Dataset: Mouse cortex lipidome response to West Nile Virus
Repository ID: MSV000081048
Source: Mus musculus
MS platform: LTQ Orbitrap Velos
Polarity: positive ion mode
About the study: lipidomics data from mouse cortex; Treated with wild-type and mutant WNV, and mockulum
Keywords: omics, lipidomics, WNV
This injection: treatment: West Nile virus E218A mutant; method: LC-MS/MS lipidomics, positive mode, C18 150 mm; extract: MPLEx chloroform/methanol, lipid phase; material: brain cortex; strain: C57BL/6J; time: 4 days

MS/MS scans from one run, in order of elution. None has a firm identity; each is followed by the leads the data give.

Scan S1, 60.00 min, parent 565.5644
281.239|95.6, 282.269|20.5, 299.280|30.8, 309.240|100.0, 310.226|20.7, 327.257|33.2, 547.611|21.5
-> The ion is C36H73N2O2+. A better scan would help confirm this. Some main peaks are unassigned, so the spectrum may be mixed.

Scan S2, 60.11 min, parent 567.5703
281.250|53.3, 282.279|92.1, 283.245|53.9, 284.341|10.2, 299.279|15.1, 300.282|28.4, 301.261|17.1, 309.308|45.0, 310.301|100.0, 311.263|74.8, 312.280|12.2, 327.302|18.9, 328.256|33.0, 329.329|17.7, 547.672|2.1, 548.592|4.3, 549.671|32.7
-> Best ion formula, uncertain: C36H73N2O2+. The selected precursor is its M+2 isotope peak.

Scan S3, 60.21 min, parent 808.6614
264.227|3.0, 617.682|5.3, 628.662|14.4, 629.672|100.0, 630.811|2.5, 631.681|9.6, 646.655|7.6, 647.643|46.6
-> The ion is C48H90NO8+. A better scan would help confirm this.

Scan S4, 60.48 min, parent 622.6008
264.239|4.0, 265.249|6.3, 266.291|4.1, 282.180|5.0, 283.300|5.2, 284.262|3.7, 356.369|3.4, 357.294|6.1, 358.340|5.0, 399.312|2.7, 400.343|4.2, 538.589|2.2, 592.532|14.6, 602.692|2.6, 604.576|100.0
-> Likely inorganic or metal-containing ion. A better scan would help confirm this. Estimated probability 0.78.

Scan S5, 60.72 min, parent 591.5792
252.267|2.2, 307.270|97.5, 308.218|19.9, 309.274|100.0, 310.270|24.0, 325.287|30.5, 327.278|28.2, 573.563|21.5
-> The ion is C38H75N2O2+. A better scan would help confirm this. Some main peaks are unassigned, so the spectrum may be mixed.

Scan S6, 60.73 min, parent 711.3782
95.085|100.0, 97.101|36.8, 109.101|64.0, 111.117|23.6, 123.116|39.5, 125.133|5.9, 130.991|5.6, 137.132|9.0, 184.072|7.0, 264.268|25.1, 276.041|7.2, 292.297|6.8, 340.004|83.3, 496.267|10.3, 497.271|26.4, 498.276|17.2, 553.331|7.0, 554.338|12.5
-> By mass alone: 137.132 C10H17+, 125.133 C9H17+, 123.116 C9H15+, 111.117 C8H15+, 109.101 C8H13+, 97.101 C7H13+, 95.085 C7H11+. No formula scored well. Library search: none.

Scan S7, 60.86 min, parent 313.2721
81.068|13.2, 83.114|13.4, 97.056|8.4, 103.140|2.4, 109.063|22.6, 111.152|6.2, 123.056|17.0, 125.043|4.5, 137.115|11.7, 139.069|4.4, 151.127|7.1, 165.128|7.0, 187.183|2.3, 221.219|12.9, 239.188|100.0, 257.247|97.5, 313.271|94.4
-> Best ion formula, uncertain: C19H37O3+. A better scan would help confirm this.

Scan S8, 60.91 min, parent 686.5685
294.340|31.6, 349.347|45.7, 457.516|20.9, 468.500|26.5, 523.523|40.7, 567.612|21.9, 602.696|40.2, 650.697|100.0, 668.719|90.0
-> The ion is C43H76NO5+. A better scan would help confirm this.

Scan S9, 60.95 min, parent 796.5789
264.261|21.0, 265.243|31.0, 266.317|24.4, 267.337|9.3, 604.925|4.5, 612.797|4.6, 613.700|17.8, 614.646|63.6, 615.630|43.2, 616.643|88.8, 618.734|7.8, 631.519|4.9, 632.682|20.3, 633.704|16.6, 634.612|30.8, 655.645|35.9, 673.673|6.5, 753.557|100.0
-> Best ion formula, uncertain: C43H84NNaO8P+. A better scan would help confirm this. Some main peaks are unassigned, so the spectrum may be mixed.

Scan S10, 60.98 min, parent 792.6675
264.225|30.4, 265.217|18.7, 601.642|2.8, 612.694|16.5, 613.630|100.0 "C43H81O+", 614.480|4.1, 615.643|11.2 "C43H83O+", 630.663|6.2, 631.642|36.1
-> Tentatively the lipid HexCer 42:2;O2 (C48H91NO8, [M+H-H2O]+). A better scan would help confirm this. Estimated probability 0.65.

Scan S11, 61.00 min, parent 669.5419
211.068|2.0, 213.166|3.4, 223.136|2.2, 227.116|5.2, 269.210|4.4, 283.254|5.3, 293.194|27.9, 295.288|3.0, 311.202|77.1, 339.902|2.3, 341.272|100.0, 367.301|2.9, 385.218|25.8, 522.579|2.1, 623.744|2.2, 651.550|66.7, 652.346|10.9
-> The ion is C43H73O5+. A better scan would help confirm this. Some main peaks are unassigned, so the spectrum may be mixed.

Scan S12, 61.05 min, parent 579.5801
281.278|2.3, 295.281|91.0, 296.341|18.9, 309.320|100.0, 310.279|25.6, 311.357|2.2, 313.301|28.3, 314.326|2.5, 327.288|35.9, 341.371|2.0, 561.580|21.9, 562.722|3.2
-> The ion is C37H75N2O2+. A better scan would help confirm this. Some main peaks are unassigned, so the spectrum may be mixed.

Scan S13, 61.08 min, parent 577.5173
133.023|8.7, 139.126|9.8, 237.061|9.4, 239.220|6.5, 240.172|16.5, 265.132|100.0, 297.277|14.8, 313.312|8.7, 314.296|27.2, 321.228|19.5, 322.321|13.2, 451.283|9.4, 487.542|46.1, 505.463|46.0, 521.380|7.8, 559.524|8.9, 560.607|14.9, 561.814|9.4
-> The ion is C37H69O4+. A better scan would help confirm this.

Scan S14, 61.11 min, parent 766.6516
264.248|52.1, 340.405|2.7, 574.678|5.0, 586.642|100.0, 588.651|13.7, 604.639|42.7 "C41H82NO+", 766.644|2.1
-> Likely formula C46H89NO8 ([M+H-H2O]+, ion C46H88NO7+). A better scan would help confirm this. Estimated probability 0.92.

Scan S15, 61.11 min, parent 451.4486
95.085|63.8 "C7H11+", 97.101|44.6 "C7H13+", 103.075|14.6 "C5H11O2+", 109.101|46.9 "C8H13+", 111.117|24.2 "C8H15+", 121.101|11.8 "C9H13+", 123.117|27.2 "C9H15+", 125.096|10.5 "C8H13O+", 125.132|8.4 "C9H17+", 135.116|14.5 "C10H15+", 137.132|13.1 "C10H17+", 139.111|15.6 "C9H15O+", 149.132|12.5 "C11H17+", 153.127|11.3 "C10H17O+", 163.148|9.2 "C12H19+", 167.143|9.0 "C11H19O+", 397.403|100.0 "C26H53O2+ (C4H6 lost)", 451.450|96.6 "C30H59O2+ (precursor)"
-> Best ion formula, uncertain: C30H59O2+. Another ion of the same compound would help confirm this. Estimated probability 0.55.

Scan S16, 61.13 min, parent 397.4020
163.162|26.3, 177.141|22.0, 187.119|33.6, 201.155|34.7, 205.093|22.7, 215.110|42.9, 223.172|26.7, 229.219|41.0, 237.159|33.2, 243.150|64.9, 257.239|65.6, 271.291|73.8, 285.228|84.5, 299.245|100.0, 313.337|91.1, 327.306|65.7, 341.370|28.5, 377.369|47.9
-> Best ion formula, uncertain: C26H53O2+. Some main peaks are unassigned, so the spectrum may be mixed.

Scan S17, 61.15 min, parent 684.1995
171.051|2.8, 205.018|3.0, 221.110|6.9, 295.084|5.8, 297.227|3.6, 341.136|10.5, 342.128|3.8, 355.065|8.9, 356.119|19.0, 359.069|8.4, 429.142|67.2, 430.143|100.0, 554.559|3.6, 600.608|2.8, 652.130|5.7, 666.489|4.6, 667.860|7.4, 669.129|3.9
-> Likely siloxane background ion. A better scan would help confirm this. Estimated probability 0.93.

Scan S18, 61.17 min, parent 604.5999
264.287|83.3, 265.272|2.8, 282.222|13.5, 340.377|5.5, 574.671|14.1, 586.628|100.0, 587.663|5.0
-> Best ion formula, uncertain: C40H78NO2+. A better scan would help confirm this. Some main peaks are unassigned, so the spectrum may be mixed.

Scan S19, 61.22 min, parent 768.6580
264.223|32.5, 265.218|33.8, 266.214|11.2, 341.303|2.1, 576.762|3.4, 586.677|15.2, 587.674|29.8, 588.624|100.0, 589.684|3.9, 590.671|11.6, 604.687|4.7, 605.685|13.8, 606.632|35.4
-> Best ion formula, uncertain: C46H88NO7+. The selected precursor is its M+2 isotope peak.

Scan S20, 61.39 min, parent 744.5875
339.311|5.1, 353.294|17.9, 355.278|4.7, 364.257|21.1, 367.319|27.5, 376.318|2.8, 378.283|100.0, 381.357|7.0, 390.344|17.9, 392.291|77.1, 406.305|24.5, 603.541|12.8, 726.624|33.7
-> Best ion formula, uncertain: C42H83NO7P+. A better scan would help confirm this.

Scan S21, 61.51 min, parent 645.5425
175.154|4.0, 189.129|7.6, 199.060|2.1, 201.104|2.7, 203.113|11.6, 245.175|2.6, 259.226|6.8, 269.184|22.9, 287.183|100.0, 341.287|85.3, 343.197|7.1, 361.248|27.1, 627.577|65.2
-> Best ion formula, uncertain: C41H73O5+. A better scan would help confirm this.

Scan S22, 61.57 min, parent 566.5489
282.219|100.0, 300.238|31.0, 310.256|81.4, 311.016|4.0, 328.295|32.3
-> The ion is C36H72NO3+. A better scan would help confirm this.

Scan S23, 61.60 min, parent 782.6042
264.325|6.8, 356.425|2.5, 392.359|2.6, 590.728|8.0, 602.562|100.0 "C36H77NO3P+", 604.694|12.6, 620.693|48.7, 723.620|7.5, 764.647|2.2
-> Tentatively the lipid PE 40:2 (C45H86NO8P, [M+H-H2O]+). A better scan would help confirm this. Estimated probability 0.67.

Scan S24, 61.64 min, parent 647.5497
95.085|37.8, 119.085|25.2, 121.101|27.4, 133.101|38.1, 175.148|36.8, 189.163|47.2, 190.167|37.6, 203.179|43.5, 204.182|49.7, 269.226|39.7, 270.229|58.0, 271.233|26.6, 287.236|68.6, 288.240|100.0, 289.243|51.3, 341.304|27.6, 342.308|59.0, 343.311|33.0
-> By mass alone: 133.101 C10H13+, 121.101 C9H13+, 119.085 C9H11+, 95.085 C7H11+. No formula scored well. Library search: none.

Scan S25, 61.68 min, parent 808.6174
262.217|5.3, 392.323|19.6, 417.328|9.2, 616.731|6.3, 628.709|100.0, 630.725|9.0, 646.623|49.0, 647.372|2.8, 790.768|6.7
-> The ion is C47H87NO7P+. A better scan would help confirm this.
